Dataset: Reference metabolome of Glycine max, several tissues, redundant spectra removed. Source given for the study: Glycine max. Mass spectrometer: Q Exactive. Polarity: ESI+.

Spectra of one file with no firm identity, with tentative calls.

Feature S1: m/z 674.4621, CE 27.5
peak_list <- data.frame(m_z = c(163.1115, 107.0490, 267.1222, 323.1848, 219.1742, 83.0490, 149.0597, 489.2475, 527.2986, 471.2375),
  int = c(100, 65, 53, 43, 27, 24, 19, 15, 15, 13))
Likely CC(C)(C)c1cc(CCC(=O)OCC(CO)(CO)COC(=O)CCc2cc(C(C)(C)C)c(O)c(C(C)(C)C)c2)cc(C(C)(C)C)c1O (C39H60O8, [M+NH4]+).
Peak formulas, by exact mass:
  489.2475: C27H37O8+
  323.1848: C18H27O5+
  267.1222: C14H19O5+
  219.1742: C15H23O+ from *Cc1cc(C(C)(C)C)c(O)c(C(C)(C)C)c1
  163.1115: C11H15O+
  149.0597: C9H9O2+
  107.0490: C7H7O+ hydroxybenzyl
  83.0490: C5H7O+
Ranked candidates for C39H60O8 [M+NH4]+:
  CC(C)(C)c1cc(CCC(=O)OCC(CO)(CO)COC(=O)CCc2cc(C(C)(C)C)c(O)c(C(C)(C)C)c2)cc(C(C)(C)C)c1O 76%
  not listed 24%

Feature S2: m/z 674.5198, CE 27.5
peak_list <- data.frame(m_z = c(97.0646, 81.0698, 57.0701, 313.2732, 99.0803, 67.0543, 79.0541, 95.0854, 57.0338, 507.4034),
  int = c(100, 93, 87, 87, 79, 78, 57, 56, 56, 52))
Tentative formulas, best first: C37H72NO9+ (95% of fragment height). Assuming C37H72NO9+: assigned ions: 313.2732 C19H37O3+, 99.0803 C6H11O+, 97.0646 C6H9O+, 95.0854 C7H11+, 81.0698 C6H9+, 79.0541 C6H7+, 67.0543 C5H7+, 57.0701 C4H9+, 57.0338 C3H5O+.

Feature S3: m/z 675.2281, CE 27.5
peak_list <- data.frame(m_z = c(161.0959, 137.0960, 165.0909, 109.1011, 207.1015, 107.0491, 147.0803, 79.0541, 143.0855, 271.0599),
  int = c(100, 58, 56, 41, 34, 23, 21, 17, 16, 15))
C33H39O15+; most likely C33H38O15 as [M+H]+. No structure assigned.
Peak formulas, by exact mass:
  271.0599: C15H11O5+
  207.1015: C12H15O3+
  165.0909: C10H13O2+
  161.0959: C11H13O+
  147.0803: C10H11O+
  143.0855: C11H11+
  137.0960: C9H13O+
  109.1011: C8H13+
  107.0491: C7H7O+
  79.0541: C6H7+

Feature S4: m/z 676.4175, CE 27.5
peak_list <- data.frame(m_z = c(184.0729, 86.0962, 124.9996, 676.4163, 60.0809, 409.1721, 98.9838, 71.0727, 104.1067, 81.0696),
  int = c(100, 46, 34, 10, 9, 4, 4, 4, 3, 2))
A weak lead: PC 26:3;O2, C34H62NO10P, [M+H]+.
Peak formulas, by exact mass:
  676.4163: C34H63NO10P+ precursor
  184.0729: C5H15NO4P+
  124.9996: C2H6O4P+
  86.0962: C5H12N+
  60.0809: C3H10N+

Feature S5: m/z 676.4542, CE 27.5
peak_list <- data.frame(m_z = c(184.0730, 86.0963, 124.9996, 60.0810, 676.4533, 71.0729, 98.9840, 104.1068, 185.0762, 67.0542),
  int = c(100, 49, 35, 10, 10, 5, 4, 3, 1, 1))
Best ion formula, uncertain: C35H67NO9P+.
Peak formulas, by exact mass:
  676.4533: C35H67NO9P+ precursor
  184.0730: C5H15NO4P+
  124.9996: C2H6O4P+
  86.0963: C5H12N+
  60.0810: C3H10N+

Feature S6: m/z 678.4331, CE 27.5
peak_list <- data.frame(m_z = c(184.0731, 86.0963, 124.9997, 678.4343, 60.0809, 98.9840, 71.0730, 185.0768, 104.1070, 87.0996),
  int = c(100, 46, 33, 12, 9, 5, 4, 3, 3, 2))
Tentative formulas, best first: C34H65NO10P+ (92% of fragment height); C39H61NNaO7+ (92% of fragment height). Assuming C34H65NO10P+: main product ions: 184.0731 C5H15NO4P+, 124.9997 C2H6O4P+, 98.9840 H4O4P+, 86.0963 C5H12N+, 60.0809 C3H10N+.

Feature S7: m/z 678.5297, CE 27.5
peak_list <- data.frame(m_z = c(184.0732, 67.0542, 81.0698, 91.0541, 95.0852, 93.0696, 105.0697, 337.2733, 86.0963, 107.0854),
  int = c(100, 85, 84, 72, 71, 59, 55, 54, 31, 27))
By mass alone: 107.0854 C8H11+, 105.0697 C8H9+, 95.0852 C7H11+, 93.0696 C7H9+, 91.0541 C7H7+, 86.0963 C5H12N+, 81.0698 C6H9+, 67.0542 C5H7+. Commonly read as 91.0541 (benzyl or tropylium), though other structures fit.

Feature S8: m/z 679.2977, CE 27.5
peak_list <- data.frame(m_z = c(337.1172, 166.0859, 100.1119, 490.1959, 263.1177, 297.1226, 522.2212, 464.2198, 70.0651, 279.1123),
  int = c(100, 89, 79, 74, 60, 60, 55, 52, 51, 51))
Tentatively Hv-NCC-1, COC(=O)C1C(=O)c2c([nH]c(Cc3[nH]c(C=O)c(C)c3CCO)c2C)C1c1[nH]c(CC2NC(=O)C(C(O)CO)=C2C)c(C)c1CCC(=O)O or a related isomer (C35H42N4O10, [M+H]+).
Peak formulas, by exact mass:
  522.2212: C28H32N3O7+
  490.1959: C27H28N3O6+
  337.1172: C19H17N2O4+
  297.1226: C17H17N2O3+
  279.1123: C17H15N2O2+
  263.1177: C17H15N2O+
  166.0859: C9H12NO2+
  100.1119: C6H14N+
  70.0651: C4H8N+
Ranked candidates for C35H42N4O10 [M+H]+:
  Hv-NCC-1, COC(=O)C1C(=O)c2c([nH]c(Cc3[nH]c(C=O)c(C)c3CCO)c2C)C1c1[nH]c(CC2NC(=O)C(C(O)CO)=C2C)c(C)c1CCC(=O)O 33%
  not listed 67%

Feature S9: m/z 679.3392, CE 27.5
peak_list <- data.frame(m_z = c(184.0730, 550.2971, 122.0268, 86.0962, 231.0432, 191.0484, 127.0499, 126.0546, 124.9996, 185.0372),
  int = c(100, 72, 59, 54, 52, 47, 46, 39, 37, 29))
Mass differences fit C5H7NO3 to 550.2971. By mass alone: 127.0499 C5H7N2O2+, 126.0546 C6H8NO2+, 86.0962 C5H12N+.

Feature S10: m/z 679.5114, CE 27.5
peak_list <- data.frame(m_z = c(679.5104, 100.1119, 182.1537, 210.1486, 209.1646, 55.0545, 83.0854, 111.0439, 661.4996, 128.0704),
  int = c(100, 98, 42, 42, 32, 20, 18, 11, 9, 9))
Tentatively O=C1CCCCC(=O)NCCCCCCNC(=O)CCCCC(=O)NCCCCCCNC(=O)CCCCC(=O)NCCCCCCN1 or a related isomer (C36H66N6O6, [M+H]+).
Peak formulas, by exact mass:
  679.5104: C36H67N6O6+ precursor
  661.4996: C36H65N6O5+ loss of H2O
  210.1486: C12H20NO2+
  209.1646: C12H21N2O+
  182.1537: C11H20NO+
  128.0704: C6H10NO2+
  111.0439: C6H7O2+
  100.1119: C6H14N+
  83.0854: C6H11+
  55.0545: C4H7+
Ranked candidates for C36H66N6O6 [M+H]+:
  O=C1CCCCC(=O)NCCCCCCNC(=O)CCCCC(=O)NCCCCCCNC(=O)CCCCC(=O)NCCCCCCN1 35%
  not listed 65%

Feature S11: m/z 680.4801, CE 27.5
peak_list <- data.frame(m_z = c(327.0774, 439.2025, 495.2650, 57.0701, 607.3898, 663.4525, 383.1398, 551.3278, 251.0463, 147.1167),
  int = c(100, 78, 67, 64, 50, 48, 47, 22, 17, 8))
Likely Tris(2,4-di-tert-butylphenyl)phosphate, CC(C)(C)c1ccc(OP(=O)(Oc2ccc(C(C)(C)C)cc2C(C)(C)C)Oc2ccc(C(C)(C)C)cc2C(C)(C)C)c(C(C)(C)C)c1 (C42H63O4P, [M+NH4]+).
Peak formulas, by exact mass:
  663.4525: C42H64O4P+ loss of NH3
  607.3898: C38H56O4P+ loss of C4H11N
  551.3278: C34H48O4P+
  495.2650: C30H40O4P+
  439.2025: C26H32O4P+
  383.1398: C22H24O4P+
  327.0774: C18H16O4P+
  251.0463: C12H12O4P+
  147.1167: C11H15+
  57.0701: C4H9+ from *C(C)(C)C
Ranked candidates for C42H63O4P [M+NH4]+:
  Tris(2,4-di-tert-butylphenyl)phosphate, CC(C)(C)c1ccc(OP(=O)(Oc2ccc(C(C)(C)C)cc2C(C)(C)C)Oc2ccc(C(C)(C)C)cc2C(C)(C)C)c(C(C)(C)C)c1 72%
  not listed 28%

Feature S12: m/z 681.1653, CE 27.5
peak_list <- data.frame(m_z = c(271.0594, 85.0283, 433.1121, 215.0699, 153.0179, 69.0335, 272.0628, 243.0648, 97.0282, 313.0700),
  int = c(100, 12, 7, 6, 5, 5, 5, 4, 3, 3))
Tentatively O=C(O)CC(=O)OCC1OC(Oc2ccc(-c3cc(=O)c4c(O)cc(OC5OC(CO)C(O)C(O)C5O)cc4o3)cc2)C(O)C(O)C1O or a related isomer (C30H32O18, [M+H]+).
Peak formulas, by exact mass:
  433.1121: C21H21O10+
  271.0594: C15H11O5+
  243.0648: C14H11O4+
  215.0699: C13H11O3+
  153.0179: C7H5O4+
  85.0283: C4H5O2+
  69.0335: C4H5O+

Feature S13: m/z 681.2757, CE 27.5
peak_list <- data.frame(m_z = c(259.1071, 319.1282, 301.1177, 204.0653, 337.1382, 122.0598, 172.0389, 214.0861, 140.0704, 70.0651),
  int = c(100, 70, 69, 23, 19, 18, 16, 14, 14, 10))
By mass alone: 140.0704 C7H10NO2+, 122.0598 C7H8NO+, 70.0651 C4H8N+. Tentative formulas, best first: C34H41N4O11+ (100% of fragment height).

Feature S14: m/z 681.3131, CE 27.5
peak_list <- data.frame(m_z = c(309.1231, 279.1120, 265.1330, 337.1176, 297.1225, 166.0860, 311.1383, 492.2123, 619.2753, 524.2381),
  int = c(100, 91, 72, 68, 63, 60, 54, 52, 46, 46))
Unassigned.

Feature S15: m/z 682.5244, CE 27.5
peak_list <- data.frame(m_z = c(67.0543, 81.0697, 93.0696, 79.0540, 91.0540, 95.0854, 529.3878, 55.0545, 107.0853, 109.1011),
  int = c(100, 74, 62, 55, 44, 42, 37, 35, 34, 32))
Tentative formulas, best first: C39H72NO8+ (95% of fragment height). Assuming C39H72NO8+: assigned ions: 109.1011 C8H13+, 107.0853 C8H11+, 95.0854 C7H11+, 93.0696 C7H9+, 91.0540 C7H7+, 81.0697 C6H9+, 79.0540 C6H7+, 67.0543 C5H7+, 55.0545 C4H7+.
